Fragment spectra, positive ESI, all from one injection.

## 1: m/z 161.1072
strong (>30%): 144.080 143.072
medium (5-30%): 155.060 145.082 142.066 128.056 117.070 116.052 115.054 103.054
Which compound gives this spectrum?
Mass differences fit NH3 to 144.080. Fragment formulas: 144.080 C10H10N+, 117.070 C9H9+. [M+H]+ of C10H12N2, probably Tryptamine, NCCc1c[nH]c2ccccc12. Class: Indoles and derivatives. Estimated probability 0.83. tR 81 s.
Ranked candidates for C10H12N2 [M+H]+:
- Tryptamine, NCCc1c[nH]c2ccccc12, p=0.83
- other, p=0.17

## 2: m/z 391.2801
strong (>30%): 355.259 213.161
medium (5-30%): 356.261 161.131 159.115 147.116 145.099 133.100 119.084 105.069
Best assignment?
Mass differences fit 2 H2O to 355.259. Ion C24H39O4+, likely [M+H]+ of C24H38O4; structure open. Class: Steroids and steroid derivatives. A better scan would help confirm this. Estimated probability 0.74. tR 315 s.
Ranked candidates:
- CC(CCC(=O)O)C1CCC2C3CC(=O)C4CC(O)CCC4(C)C3CCC12C as [M+H]+, p=0.14
- 3beta,7beta-Dihydroxychol-5-en-24-oic Acid, CC(CCC(=O)O)C1CCC2C3C(O)C=C4CC(O)CCC4(C)C3CCC12C as [M+H]+, p=0.06
- Muricholic acid, CC(CCC(=O)O)C1CCC2C3C(O)C(O)C4CC(O)CCC4(C)C3CCC12C as [M+H-H2O]+, p=0.04
- 12alpha-hydroxy-3-oxo-5beta-cholan-24-oate, CC(CCC(=O)O)C1CCC2C3CCC4CC(=O)CCC4(C)C3CC(O)C12C as [M+H]+, p=0.03
- other, p=0.73

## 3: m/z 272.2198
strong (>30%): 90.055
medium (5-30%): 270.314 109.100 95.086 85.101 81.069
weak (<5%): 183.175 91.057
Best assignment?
[M+H]+ of C15H29NO3; a weak lead is 2-(dodecanoylamino)propanoic acid, CCCCCCCCCCCC(=O)NC(C)C(=O)O or something close to it. Class: Carboxylic acids and derivatives. A better scan would help confirm this. Estimated probability 0.67. tR 381 s.
Ranked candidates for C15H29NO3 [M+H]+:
- 2-(dodecanoylamino)propanoic acid, CCCCCCCCCCCC(=O)NC(C)C(=O)O, p=0.33
- N-Dodecanoyl-N-methylglycine, CCCCCCCCCCCC(=O)N(C)CC(=O)O, p=0.14
- other, p=0.53

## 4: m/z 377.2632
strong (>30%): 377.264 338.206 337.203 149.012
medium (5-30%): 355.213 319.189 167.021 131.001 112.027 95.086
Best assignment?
Composition C21H38NaO4+; not identified further. This ion alone may not settle the call. Much of the strong signal is not assigned to this ion. tR 452 s.

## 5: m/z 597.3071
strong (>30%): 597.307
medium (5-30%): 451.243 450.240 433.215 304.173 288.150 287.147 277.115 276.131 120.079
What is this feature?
Ion C29H41N8O6+, likely [M+H]+ of C29H40N8O6; structure open. Class: Polypeptides. A better scan would help confirm this. Estimated probability 0.86. tR 163 s.
Ranked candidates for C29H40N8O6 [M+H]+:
- N=C(N)NCCCC(NC(=O)C(N)Cc1ccccc1)C(=O)NC(CCC(N)=O)C(=O)NC(Cc1ccccc1)C(=O)O (in silico), p=0.19
- other, p=0.81

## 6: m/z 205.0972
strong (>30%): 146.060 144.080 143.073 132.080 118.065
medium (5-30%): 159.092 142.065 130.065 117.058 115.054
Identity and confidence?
Mass differences fit CH2O2 to 159.092, C2H5NO2 to 130.065. Fragments: 146.060 C9H8NO+, 144.080 C10H10N+, 142.065 C10H8N+, 132.080 C9H10N+, 118.065 C8H8N+, 115.054 C9H7+. [M+H]+ of C11H12N2O2, probably Tryptophan, NC(Cc1c[nH]c2ccccc12)C(=O)O. Class: Indoles and derivatives. Estimated probability 0.72. tR 60 s.
Ranked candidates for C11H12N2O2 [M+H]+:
- Tryptophan, NC(Cc1c[nH]c2ccccc12)C(=O)O, p=0.72
- other, p=0.28

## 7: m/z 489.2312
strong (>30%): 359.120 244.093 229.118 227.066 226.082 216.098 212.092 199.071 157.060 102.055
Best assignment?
Main product ions: 244.093 C9H14N3O5+, 226.082 C9H12N3O4+, 216.098 C8H14N3O4+, 157.060 C6H9N2O3+. [M+H]+ of C19H32N6O9; a weak lead is CCC(C)C(NC(=O)C(CC(N)=O)NC(=O)C(CCC(=O)O)NC(=O)C(N)CC(N)=O)C(=O)O or something close to it. Estimated probability 0.52. tR 64 s.
Ranked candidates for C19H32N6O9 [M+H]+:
- CCC(C)C(NC(=O)C(CC(N)=O)NC(=O)C(CCC(=O)O)NC(=O)C(N)CC(N)=O)C(=O)O, p=0.25
- CC(C)CC(NC(=O)C(CC(N)=O)NC(=O)C(CCC(=O)O)NC(=O)C(N)CC(N)=O)C(=O)O (in silico), p=0.08
- other, p=0.67

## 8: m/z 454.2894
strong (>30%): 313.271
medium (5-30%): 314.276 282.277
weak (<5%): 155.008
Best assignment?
Mass differences fit C2H8NO4P to 313.271. Ion C21H45NO7P+, likely [M+H]+ of C21H44NO7P; structure open. A better scan would help confirm this. Estimated probability 0.75. tR 387 s.

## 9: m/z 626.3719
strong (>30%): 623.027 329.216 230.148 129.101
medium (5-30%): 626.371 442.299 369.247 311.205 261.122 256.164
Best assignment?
Best ion formula, uncertain: C30H52N5O9+. This ion alone may not settle the call. Estimated probability 0.53. tR 215 s.

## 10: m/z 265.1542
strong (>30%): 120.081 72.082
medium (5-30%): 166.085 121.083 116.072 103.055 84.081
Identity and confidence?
Fragments: 166.085 C9H12NO2+, 120.081 C8H10N+, 116.072 C5H10NO2+, 103.055 C8H7+, 84.081 C5H10N+, 72.082 C4H10N+. Ion C14H21N2O3+, likely [M+H]+ of C14H20N2O3; structure open. Class: Carboxylic acids and derivatives. Estimated probability 0.99. tR 134 s.
Ranked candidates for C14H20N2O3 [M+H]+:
- Valylphenylalanine, CC(C)C(N)C(=O)NC(Cc1ccccc1)C(=O)O, p=0.10
- other, p=0.90

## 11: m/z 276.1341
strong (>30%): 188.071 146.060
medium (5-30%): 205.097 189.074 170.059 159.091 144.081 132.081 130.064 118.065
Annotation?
Peaks explained: 188.071 C11H10NO2+, 159.091 C10H11N2+, 146.060 C9H8NO+, 144.081 C10H10N+. Likely Alanyl-tryptophan, CC(N)C(=O)NC(Cc1c[nH]c2ccccc12)C(=O)O or a close isomer (C14H17N3O3, [M+H]+). Class: Carboxylic acids and derivatives. Estimated probability 0.71. tR 105 s.
Ranked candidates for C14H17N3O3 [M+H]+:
- Alanyl-tryptophan, CC(N)C(=O)NC(Cc1c[nH]c2ccccc12)C(=O)O, p=0.71
- other, p=0.29

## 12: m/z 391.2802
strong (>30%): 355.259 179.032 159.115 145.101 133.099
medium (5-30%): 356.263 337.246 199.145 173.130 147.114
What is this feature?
Mass differences fit 2 H2O to 355.259. Composition C24H39O4+; not identified further. Class: Steroids and steroid derivatives. A better scan would help confirm this. Estimated probability 0.94. tR 298 s.
Ranked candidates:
- 3beta,6beta-Dihydroxychol-4-en-24-oic Acid, CC(CCC(=O)O)C1CCC2C3CC(O)C4=CC(O)CCC4(C)C3CCC12C as [M+H]+, p=0.07
- 3beta,7beta-Dihydroxychol-5-en-24-oic Acid, CC(CCC(=O)O)C1CCC2C3C(O)C=C4CC(O)CCC4(C)C3CCC12C as [M+H]+, p=0.04
- Muricholic acid, CC(CCC(=O)O)C1CCC2C3C(O)C(O)C4CC(O)CCC4(C)C3CCC12C as [M+H-H2O]+, p=0.04
- other, p=0.85

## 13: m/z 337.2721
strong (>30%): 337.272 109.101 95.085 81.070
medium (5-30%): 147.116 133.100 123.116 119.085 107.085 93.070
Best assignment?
Fragments: 109.101 C8H13+, 95.085 C7H11+, 93.070 C7H9+, 81.070 C6H9+. Tentatively the lipid MG 18:2 (C21H38O4, [M+H-H2O]+). Estimated probability 0.58. tR 453 s.

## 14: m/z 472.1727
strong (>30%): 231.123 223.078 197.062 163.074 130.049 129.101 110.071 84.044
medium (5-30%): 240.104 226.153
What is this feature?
Ion C20H30N3O8S+, likely [M+H]+ of C20H29N3O8S; structure open. Class: Carboxylic acids and derivatives. A better scan would help confirm this. Estimated probability 0.90. tR 217 s.
Ranked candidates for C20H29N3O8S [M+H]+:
- CC(C)(C)c1cc(O)c(SCC(NC(=O)CCC(N)C(=O)O)C(=O)NCC(=O)O)cc1O, p=0.11
- other, p=0.89

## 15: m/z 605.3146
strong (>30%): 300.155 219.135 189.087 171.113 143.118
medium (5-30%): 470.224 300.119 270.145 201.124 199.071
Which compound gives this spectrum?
Fragment formulas: 470.224 C20H32N5O8+, 300.155 C13H22N3O5+, 201.124 C9H17N2O3+, 171.113 C8H15N2O2+, 143.118 C7H15N2O+. Ion C25H45N6O11+, likely [M+H]+ of C25H44N6O11; structure open. Estimated probability 0.84. tR 100 s.

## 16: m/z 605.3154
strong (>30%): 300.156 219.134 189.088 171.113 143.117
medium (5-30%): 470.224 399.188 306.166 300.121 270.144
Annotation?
Ion C25H45N6O11+, likely [M+H]+ of C25H44N6O11; structure open. Estimated probability 0.84. tR 98 s.

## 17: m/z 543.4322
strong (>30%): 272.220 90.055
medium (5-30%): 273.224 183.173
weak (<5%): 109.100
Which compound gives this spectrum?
Composition C30H59N2O6+; not identified further. A better scan would help confirm this. Estimated probability 0.96. tR 385 s.

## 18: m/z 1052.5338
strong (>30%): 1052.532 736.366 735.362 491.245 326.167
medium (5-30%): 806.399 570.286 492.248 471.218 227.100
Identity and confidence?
[M+H]+ of C55H73N9O12; a weak lead is CC(NC(=O)C(NC(=O)C(N)Cc1ccccc1)C(C)C)C(=O)N1CCCC1C(=O)NC(Cc1ccccc1)C(=O)N1CCCC1C(=O)NC(CCC(=O)O)C(=O)NC(C(=O)NC(Cc1ccccc1)C(=O)O)C(C)C or something close to it. Class: Carboxylic acids and derivatives. A better scan would help confirm this. Estimated probability 0.60. tR 269 s.
Ranked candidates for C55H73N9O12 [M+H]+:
- CC(NC(=O)C(NC(=O)C(N)Cc1ccccc1)C(C)C)C(=O)N1CCCC1C(=O)NC(Cc1ccccc1)C(=O)N1CCCC1C(=O)NC(CCC(=O)O)C(=O)NC(C(=O)NC(Cc1ccccc1)C(=O)O)C(C)C, p=0.60
- other, p=0.40

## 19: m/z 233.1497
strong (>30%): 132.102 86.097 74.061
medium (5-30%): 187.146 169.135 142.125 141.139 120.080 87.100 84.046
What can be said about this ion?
Mass differences fit CH2O2 to 187.146, CH2O2 + H2O to 169.135. [M+H]+ of C10H20N2O4; a weak lead is Threonylleucine, CC(C)CC(NC(=O)C(N)C(C)O)C(=O)O or something close to it. Class: Carboxylic acids and derivatives. Estimated probability 0.51. tR 43 s.
Ranked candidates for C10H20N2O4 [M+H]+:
- Threonylleucine, CC(C)CC(NC(=O)C(N)C(C)O)C(=O)O, p=0.51
- Thr-Ile, CCC(C)C(NC(=O)C(N)C(C)O)C(=O)O, p=0.07
- other, p=0.42

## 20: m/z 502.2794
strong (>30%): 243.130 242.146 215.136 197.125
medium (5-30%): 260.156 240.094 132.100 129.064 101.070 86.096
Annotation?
Best ion formula, uncertain: C22H40N5O8+. A better scan would help confirm this. Estimated probability 0.67. tR 170 s.

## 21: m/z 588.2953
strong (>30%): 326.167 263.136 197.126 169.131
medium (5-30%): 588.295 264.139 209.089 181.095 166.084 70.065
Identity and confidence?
[M+H]+ of C29H41N5O8; a weak lead is CC(C)C(NC(=O)C1CCCN1)C(=O)NC(CCC(=O)O)C(=O)N1CCCC1C(=O)NC(Cc1ccccc1)C(=O)O or something close to it. A better scan would help confirm this. Estimated probability 0.63. tR 197 s.
Ranked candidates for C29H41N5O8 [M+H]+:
- CC(C)C(NC(=O)C1CCCN1)C(=O)NC(CCC(=O)O)C(=O)N1CCCC1C(=O)NC(Cc1ccccc1)C(=O)O, p=0.63
- other, p=0.37

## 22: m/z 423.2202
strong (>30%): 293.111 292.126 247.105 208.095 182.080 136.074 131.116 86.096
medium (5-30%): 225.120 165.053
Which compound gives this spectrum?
Main product ions: 131.116 C6H15N2O+, 86.096 C5H12N+. [M+H]+ of C20H30N4O6; a weak lead is Leu-Gln-Tyr, CC(C)CC(N)C(=O)NC(CCC(N)=O)C(=O)NC(Cc1ccc(O)cc1)C(=O)O or something close to it. Class: Polypeptides. Estimated probability 0.52. tR 154 s.
Ranked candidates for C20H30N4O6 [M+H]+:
- Leu-Gln-Tyr, CC(C)CC(N)C(=O)NC(CCC(N)=O)C(=O)NC(Cc1ccc(O)cc1)C(=O)O, p=0.41
- Ile-Gln-Tyr, CCC(C)C(N)C(=O)NC(CCC(N)=O)C(=O)NC(Cc1ccc(O)cc1)C(=O)O, p=0.16
- other, p=0.43

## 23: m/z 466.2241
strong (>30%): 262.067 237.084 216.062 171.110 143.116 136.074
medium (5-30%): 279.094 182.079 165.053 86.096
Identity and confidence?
Ion C21H32N5O7+, likely [M+H]+ of C21H31N5O7; structure open. A better scan would help confirm this. Estimated probability 0.76. tR 163 s.
Ranked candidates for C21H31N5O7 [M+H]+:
- CC(C)CC(NC(=O)CN)C(=O)NC(CC(N)=O)C(=O)NC(Cc1ccc(O)cc1)C(=O)O (in silico), p=0.12
- other, p=0.88

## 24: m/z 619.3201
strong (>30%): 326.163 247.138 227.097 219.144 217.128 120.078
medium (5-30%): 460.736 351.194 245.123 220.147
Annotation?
Fragment formulas: 247.138 C9H19N4O4+, 227.097 C5H15N4O6+, 219.144 C8H19N4O3+. Best ion formula, uncertain: C33H43N6O6+. Estimated probability 0.69. tR 241 s.

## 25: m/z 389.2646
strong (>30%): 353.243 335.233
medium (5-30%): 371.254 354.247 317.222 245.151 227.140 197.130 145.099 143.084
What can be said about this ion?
Mass differences fit H2O to 371.254, 2 H2O to 353.243, 3 H2O to 335.233. [M+H-H2O]+ of C24H38O5; best candidate, uncertain: 7-Ketodeoxycholic acid, CC(CCC(=O)O)C1CCC2C3C(=O)CC4CC(O)CCC4(C)C3CC(O)C12C. Estimated probability 0.58. tR 293 s.
Ranked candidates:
- 7-Ketodeoxycholic acid, CC(CCC(=O)O)C1CCC2C3C(=O)CC4CC(O)CCC4(C)C3CC(O)C12C as [M+H-H2O]+, p=0.58
- 3,12-Diketocholanic acid, CC(CCC(=O)O)C1CCC2C3CCC4CC(=O)CCC4(C)C3CC(=O)C12C as [M+H]+, p=0.08
- other, p=0.34

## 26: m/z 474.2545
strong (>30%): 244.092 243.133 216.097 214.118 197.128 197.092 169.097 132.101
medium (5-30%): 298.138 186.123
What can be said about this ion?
Ion C20H36N5O8+, likely [M+H]+ of C20H35N5O8; structure open. A better scan would help confirm this. Estimated probability 0.90. tR 138 s.
Ranked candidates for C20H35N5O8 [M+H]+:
- CC(C)CC(NC(=O)C(CCC(=O)O)NC(=O)C(CC(N)=O)NC(=O)C(N)C(C)C)C(=O)O (in silico), p=0.09
- CCC(C)C(NC(=O)C(CCC(=O)O)NC(=O)C(CC(N)=O)NC(=O)C(N)C(C)C)C(=O)O (in silico), p=0.03
- other, p=0.88

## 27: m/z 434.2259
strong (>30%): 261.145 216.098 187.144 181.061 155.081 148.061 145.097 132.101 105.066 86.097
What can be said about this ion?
Ion C17H32N5O8+, likely [M+H]+ of C17H31N5O8; structure open. Class: Polypeptides. Estimated probability 0.89. tR 54 s.

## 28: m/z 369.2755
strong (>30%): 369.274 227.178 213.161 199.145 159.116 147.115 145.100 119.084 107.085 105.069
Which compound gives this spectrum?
Main product ions: 213.161 C16H21+, 147.115 C11H15+. Ion C25H37O2+, likely [M+H-2H2O]+ of C25H40O4; structure open. Class: Steroids and steroid derivatives. Estimated probability 0.79. tR 359 s.

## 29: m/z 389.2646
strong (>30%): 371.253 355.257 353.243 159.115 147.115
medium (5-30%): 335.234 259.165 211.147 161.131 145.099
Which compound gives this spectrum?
Mass differences fit H2O to 371.253, 2 H2O to 353.243, 3 H2O to 335.234. [M+H]+ of C24H36O4; a weak lead is 3,6-Diketocholanic acid, CC(CCC(=O)O)C1CCC2C3CC(=O)C4CC(=O)CCC4(C)C3CCC12C or something close to it. Class: Steroids and steroid derivatives. A better scan would help confirm this. Estimated probability 0.59. tR 311 s.
Ranked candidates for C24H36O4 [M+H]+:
- 3,6-Diketocholanic acid, CC(CCC(=O)O)C1CCC2C3CC(=O)C4CC(=O)CCC4(C)C3CCC12C, p=0.13
- 3,7-Diketocholanic acid, CC(CCC(=O)O)C1CCC2C3C(=O)CC4CC(=O)CCC4(C)C3CCC12C, p=0.04
- 3beta-Hydroxy-7-oxochol-5-en-24-oic Acid, CC(CCC(=O)O)C1CCC2C3C(=O)C=C4CC(O)CCC4(C)C3CCC12C, p=0.03
- other, p=0.80

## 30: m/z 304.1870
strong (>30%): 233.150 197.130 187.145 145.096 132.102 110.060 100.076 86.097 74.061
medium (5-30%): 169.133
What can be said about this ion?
Best ion formula, uncertain: C13H26N3O5+. A better scan would help confirm this. Estimated probability 0.68. tR 71 s.
Ranked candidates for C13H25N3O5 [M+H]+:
- Ala-Thr-Leu, CC(C)CC(NC(=O)C(NC(=O)C(C)N)C(C)O)C(=O)O, p=0.11
- Ala-Thr-Ile, CCC(C)C(NC(=O)C(NC(=O)C(C)N)C(C)O)C(=O)O, p=0.04
- other, p=0.85

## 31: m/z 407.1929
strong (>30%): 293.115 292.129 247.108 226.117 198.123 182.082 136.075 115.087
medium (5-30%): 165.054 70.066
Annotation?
Likely Pro-Gln-Tyr, NC(=O)CCC(NC(=O)C1CCCN1)C(=O)NC(Cc1ccc(O)cc1)C(=O)O or a close isomer (C19H26N4O6, [M+H]+). Estimated probability 0.79. tR 48 s.
Ranked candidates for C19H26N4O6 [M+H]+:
- Pro-Gln-Tyr, NC(=O)CCC(NC(=O)C1CCCN1)C(=O)NC(Cc1ccc(O)cc1)C(=O)O, p=0.79
- other, p=0.21

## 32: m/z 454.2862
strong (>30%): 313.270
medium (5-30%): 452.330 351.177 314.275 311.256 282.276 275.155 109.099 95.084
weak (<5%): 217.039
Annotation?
Mass differences fit C2H8NO4P to 313.270. Best ion formula, uncertain: C21H45NO7P+. A better scan would help confirm this. Estimated probability 0.83. tR 381 s.

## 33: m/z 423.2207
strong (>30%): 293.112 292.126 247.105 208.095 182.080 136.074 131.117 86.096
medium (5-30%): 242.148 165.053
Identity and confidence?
[M+H]+ of C20H30N4O6; a weak lead is Leu-Gln-Tyr, CC(C)CC(N)C(=O)NC(CCC(N)=O)C(=O)NC(Cc1ccc(O)cc1)C(=O)O or something close to it. Class: Polypeptides. Estimated probability 0.52. tR 153 s.
Ranked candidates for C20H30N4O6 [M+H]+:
- Leu-Gln-Tyr, CC(C)CC(N)C(=O)NC(CCC(N)=O)C(=O)NC(Cc1ccc(O)cc1)C(=O)O, p=0.41
- Ile-Gln-Tyr, CCC(C)C(N)C(=O)NC(CCC(N)=O)C(=O)NC(Cc1ccc(O)cc1)C(=O)O, p=0.16
- other, p=0.43

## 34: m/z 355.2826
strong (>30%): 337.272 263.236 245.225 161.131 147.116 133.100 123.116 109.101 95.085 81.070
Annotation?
Mass differences fit H2O to 337.272. Peaks explained: 263.236 C18H31O+, 245.225 C18H29+, 109.101 C8H13+, 95.085 C7H11+. Ion C21H39O4+, likely [M+H]+ of C21H38O4; structure open. Estimated probability 0.96. tR 454 s.

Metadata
Organism: Mus musculus
Acquired on: impact
Preparation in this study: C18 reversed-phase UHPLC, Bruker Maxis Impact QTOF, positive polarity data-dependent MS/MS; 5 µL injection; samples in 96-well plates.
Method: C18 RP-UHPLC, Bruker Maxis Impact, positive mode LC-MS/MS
